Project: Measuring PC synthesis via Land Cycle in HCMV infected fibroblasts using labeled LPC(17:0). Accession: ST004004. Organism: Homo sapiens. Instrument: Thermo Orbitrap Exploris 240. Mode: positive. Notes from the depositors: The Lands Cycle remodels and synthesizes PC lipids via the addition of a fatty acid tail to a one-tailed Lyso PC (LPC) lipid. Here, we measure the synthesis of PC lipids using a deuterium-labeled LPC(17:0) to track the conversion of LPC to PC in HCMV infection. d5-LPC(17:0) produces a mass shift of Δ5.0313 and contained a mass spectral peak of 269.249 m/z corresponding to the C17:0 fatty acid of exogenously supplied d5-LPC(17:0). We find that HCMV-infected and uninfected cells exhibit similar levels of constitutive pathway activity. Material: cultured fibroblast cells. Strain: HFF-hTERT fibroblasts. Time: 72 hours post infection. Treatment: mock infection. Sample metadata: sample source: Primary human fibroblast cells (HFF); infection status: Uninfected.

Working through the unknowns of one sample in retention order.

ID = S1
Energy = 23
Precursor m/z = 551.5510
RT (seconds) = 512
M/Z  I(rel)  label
69.0698  15  C5H9+
71.0855  39  C5H11+
81.0698  29  C6H9+
83.0855  30  C6H11+
85.1011  28  C6H13+
95.0855  43  C7H11+
97.1011  23  C7H13+
109.1011  32  C8H13+
111.1167  11  C8H15+
123.1168  25  C9H15+
125.1326  10  C9H17+
137.1323  14  C10H17+
211.2058  18  C14H27O+
239.2369  100  C16H31O+
256.2635  94  C16H34NO+
267.2681  12  C18H35O+
284.2947  97  C18H38NO+
495.2658  21
Tentatively N-[(hexadecanoylamino)methyl]octadecanamide, CCCCCCCCCCCCCCCCCC(=O)NCNC(=O)CCCCCCCCCCCCCCC or a related isomer (C35H70N2O2, [M+H]+). Class: Fatty Acyls. The spectrum may be mixed.
Structure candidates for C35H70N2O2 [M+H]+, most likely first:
N-[(hexadecanoylamino)methyl]octadecanamide, CCCCCCCCCCCCCCCCCC(=O)NCNC(=O)CCCCCCCCCCCCCCC: 0.64
other: 0.36

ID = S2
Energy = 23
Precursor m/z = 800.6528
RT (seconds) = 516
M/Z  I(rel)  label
184.0732  100  C5H15NO4P+
185.0769  2
620.6360  2
659.5964  16  C43H79O4+
800.6533  15  C46H91NO7P+ precursor
Likely the lipid PC O-38:2 (C46H90NO7P, [M+H]+).

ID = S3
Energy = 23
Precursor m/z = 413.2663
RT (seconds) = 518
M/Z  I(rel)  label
55.9974  1
65.0239  1  CH5O3+
95.0861  1  C7H11+
114.9982  1
189.0160  1  C8H6NaO4+
240.9993  1
301.1414  9  C16H22NaO4+
413.2661  100  C24H38NaO4+ precursor
Tentatively Dioctyl Phthalate, CCCCCCCCOC(=O)c1ccccc1C(=O)OCCCCCCCC or a related isomer (C24H38O4, [M+Na]+). Class: Benzene and substituted derivatives.
Structure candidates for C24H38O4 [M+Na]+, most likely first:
Dioctyl Phthalate, CCCCCCCCOC(=O)c1ccccc1C(=O)OCCCCCCCC: 0.61
Diisooctyl phthalate, CC(C)CCCCCOC(=O)c1ccccc1C(=O)OCCCCCC(C)C: 0.07
other: 0.32

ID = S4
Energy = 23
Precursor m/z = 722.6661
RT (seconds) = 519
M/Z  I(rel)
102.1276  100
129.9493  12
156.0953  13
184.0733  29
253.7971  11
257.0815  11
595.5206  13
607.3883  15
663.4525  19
Formula candidates: C45H88NO5+, score 0.71.

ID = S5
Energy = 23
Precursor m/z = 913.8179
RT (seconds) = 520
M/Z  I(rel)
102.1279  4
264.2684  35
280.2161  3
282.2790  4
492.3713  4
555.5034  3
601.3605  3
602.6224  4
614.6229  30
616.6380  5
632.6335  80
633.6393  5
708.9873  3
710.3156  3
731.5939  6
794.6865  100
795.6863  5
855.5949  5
Tentative composition C54H109N2O8+.

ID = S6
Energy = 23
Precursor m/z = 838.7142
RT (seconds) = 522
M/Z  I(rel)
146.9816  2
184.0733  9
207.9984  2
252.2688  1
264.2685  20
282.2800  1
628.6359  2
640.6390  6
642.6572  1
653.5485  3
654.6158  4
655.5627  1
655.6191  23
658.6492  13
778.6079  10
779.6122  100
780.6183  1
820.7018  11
The ion is C50H96NO8+. A better scan would help confirm this. The spectrum may be mixed.

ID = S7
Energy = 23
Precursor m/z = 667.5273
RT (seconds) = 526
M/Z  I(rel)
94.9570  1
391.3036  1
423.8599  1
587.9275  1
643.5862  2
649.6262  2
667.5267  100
The ion is C41H72NaO5+. This ion alone may not settle the call.

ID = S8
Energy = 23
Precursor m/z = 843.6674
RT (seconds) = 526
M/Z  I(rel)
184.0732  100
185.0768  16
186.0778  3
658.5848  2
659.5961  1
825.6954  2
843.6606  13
Lipid PC 40:2 (C48H92NO8P, [M+H]+); chains and positions are not fixed. The selected precursor is its M+1 isotope peak.

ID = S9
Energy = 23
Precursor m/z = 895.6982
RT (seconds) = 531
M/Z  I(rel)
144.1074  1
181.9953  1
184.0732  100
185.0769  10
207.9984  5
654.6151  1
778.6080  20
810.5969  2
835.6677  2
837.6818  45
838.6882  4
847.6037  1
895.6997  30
Likely the lipid PC 44:4 (C52H96NO8P, [M+H]+). The selected precursor is its M+1 isotope peak.

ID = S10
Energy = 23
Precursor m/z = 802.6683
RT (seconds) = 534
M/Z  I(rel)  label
102.1275  3
184.0732  100  C5H15NO4P+
185.0768  2
202.0656  1
425.3992  1
661.6124  47  C43H81O4+
662.6159  2
802.6697  21  C46H93NO7P+ precursor
Likely the lipid PC O-38:1 (C46H92NO7P, [M+H]+). The spectrum may be mixed.

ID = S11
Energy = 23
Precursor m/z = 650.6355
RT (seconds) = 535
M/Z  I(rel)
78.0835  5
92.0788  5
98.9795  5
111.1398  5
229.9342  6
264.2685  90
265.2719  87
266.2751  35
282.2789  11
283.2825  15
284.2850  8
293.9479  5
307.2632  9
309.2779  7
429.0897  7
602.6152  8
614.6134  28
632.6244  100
Tentative composition C42H82NO3+. The selected precursor is its M+2 isotope peak.

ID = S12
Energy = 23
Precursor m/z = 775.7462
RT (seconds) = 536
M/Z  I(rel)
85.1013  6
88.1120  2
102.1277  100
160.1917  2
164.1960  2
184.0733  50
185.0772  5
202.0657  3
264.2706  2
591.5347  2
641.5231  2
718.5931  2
Unassigned.

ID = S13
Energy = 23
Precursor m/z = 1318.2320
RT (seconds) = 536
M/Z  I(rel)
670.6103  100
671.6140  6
Tentative composition C84H162N2NaO6+. This ion alone may not settle the call. Some main peaks are unassigned, so the spectrum may be mixed.

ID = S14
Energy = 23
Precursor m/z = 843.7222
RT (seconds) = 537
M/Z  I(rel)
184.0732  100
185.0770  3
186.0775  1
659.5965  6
Tentatively the lipid SM 44:2;O2 (C49H97N2O6P, [M+H]+). The selected precursor is its M+2 isotope peak.

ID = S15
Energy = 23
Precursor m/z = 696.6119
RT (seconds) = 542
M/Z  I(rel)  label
309.2787  100  C20H37O2+
310.2819  2
C42H82NO6+; most likely C42H78O6 as [M+NH4]+. No structure assigned. Class: Glycerolipids. A better scan would help confirm this.
